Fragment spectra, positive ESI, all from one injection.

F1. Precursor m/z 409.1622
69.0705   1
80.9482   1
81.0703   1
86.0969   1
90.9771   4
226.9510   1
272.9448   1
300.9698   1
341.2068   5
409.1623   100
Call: Small ions: 86.0969 C5H12N+, 81.0703 C6H9+, 69.0705 C5H9+. Possible markers: 86.0969 (leucine or isoleucine immonium). No confident formula. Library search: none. RT 8.1 min. Energy setting: 40.

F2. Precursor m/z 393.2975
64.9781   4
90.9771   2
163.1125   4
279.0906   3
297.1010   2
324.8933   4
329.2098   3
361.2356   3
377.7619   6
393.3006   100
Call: Small ions: 163.1125 C11H15O+. No confident formula. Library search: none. RT 8.1 min. Energy setting: 40.

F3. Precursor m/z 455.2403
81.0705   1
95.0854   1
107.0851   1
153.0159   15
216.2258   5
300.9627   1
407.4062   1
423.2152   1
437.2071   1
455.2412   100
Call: Ion formula probably C25H36NaO6+. Likely class: Prenol lipids. Estimated probability 0.87. RT 8.1 min. Energy setting: 40.
Possible structures for C25H36O6 [M+Na]+ (probability): Boletinin J, CC(=CCCC(C)=CCOC(=O)C(C)=CC(=O)O)CCC=C(C)CCC=C(C)C(=O)O (0.19); none of these (0.81)
Annotated peaks: m/z 95.0854 C7H11+; m/z 107.0851 C8H11+; m/z 153.0159 C5H6NaO4+; m/z 423.2152 C24H32NaO5+; m/z 455.2412 precursor

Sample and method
Organism or sample type: Triticum aestivum
MS platform: Thermo Q Exactive HF-X Orbitrap
Method: positive polarity, C18
Extract: 80% methanol
Strain: Zhoumai 22
Material: grain
This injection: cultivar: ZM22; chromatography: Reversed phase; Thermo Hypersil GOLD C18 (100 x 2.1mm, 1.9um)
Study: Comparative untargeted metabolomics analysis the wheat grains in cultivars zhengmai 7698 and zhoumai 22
